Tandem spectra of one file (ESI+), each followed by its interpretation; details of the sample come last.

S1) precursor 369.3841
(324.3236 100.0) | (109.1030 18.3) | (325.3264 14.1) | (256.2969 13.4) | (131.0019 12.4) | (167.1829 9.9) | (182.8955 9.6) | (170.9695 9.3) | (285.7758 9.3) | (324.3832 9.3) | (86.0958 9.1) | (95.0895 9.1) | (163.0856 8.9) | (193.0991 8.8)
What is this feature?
Best ion formula, uncertain: C23H49N2O+. RT = 8.3 min

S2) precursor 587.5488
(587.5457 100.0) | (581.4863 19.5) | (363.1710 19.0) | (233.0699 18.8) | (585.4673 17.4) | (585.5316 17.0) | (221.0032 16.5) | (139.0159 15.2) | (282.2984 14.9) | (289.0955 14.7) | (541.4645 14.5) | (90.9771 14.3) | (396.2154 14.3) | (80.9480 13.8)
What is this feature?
Best ion formula, uncertain: C36H72N2NaO2+. This ion alone may not settle the call. Some main peaks are unassigned, so the spectrum may be mixed. RT = 10.7 min

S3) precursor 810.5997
(184.0728 100.0) C5H15NO4P+ | (810.5960 16.7) C46H85NO8P+ precursor | (627.5222 13.7) | (628.5383 10.0) | (97.0670 7.7) | (342.3026 7.0) | (372.9175 6.8) | (504.3372 6.6) | (376.2415 6.2) | (676.9083 6.2) | (422.2818 6.1) | (808.6047 6.0) | (637.3444 5.8) | (418.2926 5.7)
What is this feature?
Probably PC 38:4, C46H84NO8P, as [M+H]+. Confidence 0.83. RT = 8.9 min

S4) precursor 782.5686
(184.0746 100.0) C12H10NO+ | (146.9811 19.3) | (387.2873 14.7) C25H39O3+ | (782.5720 14.5) C44H81NO8P+ precursor | (600.5148 12.5) | (185.8756 11.7) | (104.1098 10.6) | (126.1628 10.3) | (169.0982 10.0) C6H18O3P+ | (185.0743 10.0) | (724.4659 10.0) | (631.2033 9.6) | (780.5217 9.6) | (385.2763 9.5)
Best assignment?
Probably PC 36:4, C44H80NO8P, as [M+H]+. Confidence 0.75. RT = 9.5 min

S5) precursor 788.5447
(184.0742 100.0) C5H15NO4P+ | (788.5466 13.1) C42H79NO10P+ precursor | (185.0759 11.5) | (786.5994 10.4) | (603.5382 10.0) C39H71O4+ | (604.5505 7.5) C35H74NO6+ | (785.6129 6.5) | (197.0837 6.4) | (277.1357 6.0) | (480.8897 5.7) | (322.8103 5.6) | (313.0563 5.5) | (188.0802 5.3) | (98.9842 5.2) H4O4P+
Which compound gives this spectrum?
Tentatively the lipid PS 36:2 (C42H78NO10P, [M+H]+). Confidence 0.58. RT = 9.4 min

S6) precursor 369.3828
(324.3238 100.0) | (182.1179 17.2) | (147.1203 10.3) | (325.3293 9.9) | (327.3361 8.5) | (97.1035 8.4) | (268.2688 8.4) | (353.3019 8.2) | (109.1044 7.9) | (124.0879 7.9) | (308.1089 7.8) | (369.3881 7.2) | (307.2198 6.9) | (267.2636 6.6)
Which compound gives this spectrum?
The ion is C23H49N2O+. A better scan would help confirm this. RT = 7.9 min

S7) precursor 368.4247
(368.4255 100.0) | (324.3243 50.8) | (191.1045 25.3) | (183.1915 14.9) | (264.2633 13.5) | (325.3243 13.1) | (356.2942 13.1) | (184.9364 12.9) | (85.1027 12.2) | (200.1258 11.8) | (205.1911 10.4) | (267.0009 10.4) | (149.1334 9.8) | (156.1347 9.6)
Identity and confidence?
Best ion formula, uncertain: C25H54N+. A better scan would help confirm this. Some main peaks are unassigned, so the spectrum may be mixed. RT = 10.0 min

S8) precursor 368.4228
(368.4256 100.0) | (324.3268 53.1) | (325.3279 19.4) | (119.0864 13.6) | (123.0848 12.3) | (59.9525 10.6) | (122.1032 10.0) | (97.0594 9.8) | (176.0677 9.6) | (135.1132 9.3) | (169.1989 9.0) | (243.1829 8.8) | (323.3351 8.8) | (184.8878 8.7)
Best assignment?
Best ion formula, uncertain: C25H54N+. A better scan would help confirm this. RT = 10.8 min

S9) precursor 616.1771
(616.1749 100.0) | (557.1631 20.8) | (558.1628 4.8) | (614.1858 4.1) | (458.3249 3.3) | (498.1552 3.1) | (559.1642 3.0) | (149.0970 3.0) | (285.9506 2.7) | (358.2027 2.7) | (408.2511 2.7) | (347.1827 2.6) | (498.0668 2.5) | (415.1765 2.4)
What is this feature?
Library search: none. No formula scored well. Small ions: 149.0970 C10H13O+. RT = 6.4 min

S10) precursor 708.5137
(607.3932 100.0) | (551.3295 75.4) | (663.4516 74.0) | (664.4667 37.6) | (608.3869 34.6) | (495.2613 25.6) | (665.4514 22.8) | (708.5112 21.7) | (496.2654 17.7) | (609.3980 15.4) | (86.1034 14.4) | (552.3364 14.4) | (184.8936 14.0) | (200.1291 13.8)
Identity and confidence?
Best ion formula, uncertain: C49H67NNaO+. A better scan would help confirm this. RT = 10.1 min

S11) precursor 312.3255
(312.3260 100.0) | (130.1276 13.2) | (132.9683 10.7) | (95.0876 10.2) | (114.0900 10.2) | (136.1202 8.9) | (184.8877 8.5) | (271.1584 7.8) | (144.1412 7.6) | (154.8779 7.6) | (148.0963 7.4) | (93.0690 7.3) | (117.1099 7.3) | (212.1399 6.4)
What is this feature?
Best ion formula, uncertain: C20H42NO+. A better scan would help confirm this. RT = 10.1 min

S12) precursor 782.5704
(184.0746 100.0) C12H10NO+ | (599.4945 15.5) | (723.4929 15.4) C41H72O8P+ | (242.2839 11.6) C16H36N+ | (186.1237 10.0) | (242.3066 9.9) | (219.1573 9.7) | (417.2939 9.4) | (110.1082 9.3) | (647.4329 8.8) | (146.9834 8.6) C4H4O4P+ | (87.0447 8.4) C4H7O2+ | (183.8972 8.1) | (264.2828 8.1)
Which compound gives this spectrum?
Probably PC 36:4, C44H80NO8P, as [M+H]+. Confidence 0.75. RT = 9.8 min

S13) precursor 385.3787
(324.3253 100.0) C21H42NO+ | (325.3336 23.5) | (85.1044 12.5) | (249.2619 9.2) | (154.9742 7.2) | (360.2973 7.0) | (326.3283 6.6) | (110.1080 6.4) | (137.1377 6.3) | (95.0856 6.2) C7H11+ | (176.0332 6.1) | (119.0885 5.9) | (289.2946 5.9) | (112.1280 5.7)
Annotation?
Best ion formula, uncertain: C23H49N2O2+. Confidence 0.64. RT = 7.7 min.
Ranked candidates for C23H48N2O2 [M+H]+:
  N,N-dimethyl-3-(octadecanoylamino)propan-1-amine oxide, CCCCCCCCCCCCCCCCCC(=O)NCCC[N+](C)(C)[O-]: 15%
  other: 85%

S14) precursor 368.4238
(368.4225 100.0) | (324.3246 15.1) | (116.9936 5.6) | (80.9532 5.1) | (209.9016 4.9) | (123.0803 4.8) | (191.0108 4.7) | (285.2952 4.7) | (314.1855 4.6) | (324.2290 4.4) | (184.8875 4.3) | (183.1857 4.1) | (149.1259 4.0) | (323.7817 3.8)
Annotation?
Best ion formula, uncertain: C25H54N+. A better scan would help confirm this. RT = 10.5 min

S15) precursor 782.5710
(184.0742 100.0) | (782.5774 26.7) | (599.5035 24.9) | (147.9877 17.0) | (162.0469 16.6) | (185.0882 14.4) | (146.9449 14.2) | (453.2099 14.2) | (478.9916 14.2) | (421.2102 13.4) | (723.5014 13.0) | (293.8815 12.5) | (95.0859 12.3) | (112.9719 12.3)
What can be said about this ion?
Tentatively the lipid PC 36:4 (C44H80NO8P, [M+H]+). RT = 9.5 min

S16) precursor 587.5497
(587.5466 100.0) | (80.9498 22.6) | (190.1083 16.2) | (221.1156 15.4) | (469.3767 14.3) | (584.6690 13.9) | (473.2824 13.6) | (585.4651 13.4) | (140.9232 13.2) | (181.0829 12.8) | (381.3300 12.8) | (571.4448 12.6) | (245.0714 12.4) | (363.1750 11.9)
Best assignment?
Best ion formula, uncertain: C36H72N2NaO2+. This ion alone may not settle the call. Some main peaks are unassigned, so the spectrum may be mixed. RT = 10.7 min

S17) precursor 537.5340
(282.2794 100.0) C18H36NO+ | (283.2842 19.1) | (299.3095 16.0) | (281.2950 11.2) C18H37N2+ | (537.5311 6.1) C34H69N2O2+ precursor | (408.7774 5.5) | (284.2921 4.4) | (453.2341 4.4) | (300.3059 4.3) | (109.1029 4.3) | (254.2518 4.1) | (256.2649 3.9) | (191.0165 3.6) | (187.8483 3.5)
What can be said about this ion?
Likely formula C34H68N2O2 ([M+H]+, ion C34H69N2O2+). A better scan would help confirm this. Confidence 0.77. RT = 10.8 min.
Ranked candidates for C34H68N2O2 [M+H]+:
  N-[2-(hexadecanoylamino)ethyl]hexadecanamide, CCCCCCCCCCCCCCCC(=O)NCCNC(=O)CCCCCCCCCCCCCCC: 26%
  2-hexyl-N-[2-(2-hexyldecanoylamino)ethyl]decanamide, CCCCCCCCC(CCCCCC)C(=O)NCCNC(=O)C(CCCCCC)CCCCCCCC: 4%
  other: 70%

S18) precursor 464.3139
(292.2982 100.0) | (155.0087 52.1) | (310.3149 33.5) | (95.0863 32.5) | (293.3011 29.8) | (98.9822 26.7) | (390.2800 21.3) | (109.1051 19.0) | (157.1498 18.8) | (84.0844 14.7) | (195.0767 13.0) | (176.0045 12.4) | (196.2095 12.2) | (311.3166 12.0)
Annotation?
Tentatively the lipid LPE O-18:2 (C23H46NO6P, [M+H]+). RT = 7.1 min

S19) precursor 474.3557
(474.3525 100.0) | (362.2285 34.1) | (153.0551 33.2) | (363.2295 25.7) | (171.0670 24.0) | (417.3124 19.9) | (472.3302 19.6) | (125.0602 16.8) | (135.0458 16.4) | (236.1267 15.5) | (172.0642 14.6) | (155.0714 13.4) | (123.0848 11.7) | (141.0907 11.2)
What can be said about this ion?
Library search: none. No formula scored well. Small ions: 153.0551 C8H9O3+, 125.0602 C7H9O2+. RT = 9.8 min

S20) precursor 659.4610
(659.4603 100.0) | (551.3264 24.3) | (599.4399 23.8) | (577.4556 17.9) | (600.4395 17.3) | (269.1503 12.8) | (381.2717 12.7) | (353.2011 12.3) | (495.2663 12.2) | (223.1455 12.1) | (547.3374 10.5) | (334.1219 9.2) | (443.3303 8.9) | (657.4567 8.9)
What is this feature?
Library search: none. No formula scored well. Precursor loses C2H4O2 to 599.4399. RT = 10.1 min

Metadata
Organism or sample type: Mus musculus
Acquired on: maXis
Genotype: germ free
Method: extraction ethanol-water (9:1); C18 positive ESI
Health: healthy
Extract: ethanol-water (9:1)
Sex: female
Project: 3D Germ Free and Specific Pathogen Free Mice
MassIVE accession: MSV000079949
